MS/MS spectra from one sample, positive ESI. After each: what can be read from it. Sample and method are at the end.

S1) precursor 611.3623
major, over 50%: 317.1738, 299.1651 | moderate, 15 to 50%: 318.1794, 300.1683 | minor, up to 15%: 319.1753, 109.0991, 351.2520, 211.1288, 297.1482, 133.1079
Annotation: Composition C29H55O13+; not identified further. This scan alone may not settle the call. Retention 276 s.
Peak formulas, by exact mass: 297.1482 C19H21O3+ | 299.1651 C19H23O3+ | 317.1738 C19H25O4+ | 319.1753 C15H27O7+

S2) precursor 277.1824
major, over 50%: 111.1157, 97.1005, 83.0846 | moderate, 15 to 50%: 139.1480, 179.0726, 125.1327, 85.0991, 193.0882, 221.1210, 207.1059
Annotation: Tentative composition C14H29O3S+. Retention 277 s.
Peak formulas, by exact mass: 83.0846 C6H11+ | 97.1005 C7H13+ | 111.1157 C8H15+ | 125.1327 C9H17+ | 139.1480 C10H19+ | 179.0726 C7H15O3S+ | 193.0882 C8H17O3S+ | 207.1059 C9H19O3S+ | 221.1210 C10H21O3S+

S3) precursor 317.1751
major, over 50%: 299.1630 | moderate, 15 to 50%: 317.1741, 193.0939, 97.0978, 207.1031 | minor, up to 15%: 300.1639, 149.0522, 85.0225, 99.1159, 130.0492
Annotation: Composition C19H25O4+; not identified further. This scan alone may not settle the call. Retention 277 s.
Peak formulas, by exact mass: 99.1159 C7H15+ | 299.1630 C19H23O3+ | 317.1741 C19H25O4+ precursor

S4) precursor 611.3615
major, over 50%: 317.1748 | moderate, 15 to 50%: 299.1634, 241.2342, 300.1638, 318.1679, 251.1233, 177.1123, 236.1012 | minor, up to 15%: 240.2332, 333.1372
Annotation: Composition C29H55O13+; not identified further. This scan alone may not settle the call. Some main peaks are unassigned, so the spectrum may be mixed. Retention 277 s.

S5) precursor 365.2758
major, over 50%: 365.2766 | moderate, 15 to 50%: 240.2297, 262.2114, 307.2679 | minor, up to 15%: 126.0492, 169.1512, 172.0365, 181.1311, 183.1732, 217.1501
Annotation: Tentative composition C19H38N2NaO3+. This scan alone may not settle the call. Retention 279 s.

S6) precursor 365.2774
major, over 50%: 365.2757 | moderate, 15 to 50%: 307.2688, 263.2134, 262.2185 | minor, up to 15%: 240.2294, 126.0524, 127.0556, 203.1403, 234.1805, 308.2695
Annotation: Composition C19H38N2NaO3+; not identified further. This scan alone may not settle the call. Retention 281 s.

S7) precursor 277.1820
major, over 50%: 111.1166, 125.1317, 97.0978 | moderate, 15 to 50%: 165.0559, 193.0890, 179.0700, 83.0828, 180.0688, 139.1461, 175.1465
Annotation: Tentative composition C14H29O3S+. This scan alone may not settle the call. Retention 282 s.

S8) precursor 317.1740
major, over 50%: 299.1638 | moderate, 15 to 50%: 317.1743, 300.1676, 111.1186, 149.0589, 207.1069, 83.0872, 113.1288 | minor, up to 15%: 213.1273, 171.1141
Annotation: Tentative composition C14H30NaO4S+. Another ion of the same compound would help confirm this. Retention 283 s.

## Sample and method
Sample origin: Homo sapiens
Mass spectrometer: maXis
Preparation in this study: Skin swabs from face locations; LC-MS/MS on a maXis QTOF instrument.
Treatment: Colgate facial cleanser
Time: day 1, 0 hours after first use
Material: facial skin swab
Study: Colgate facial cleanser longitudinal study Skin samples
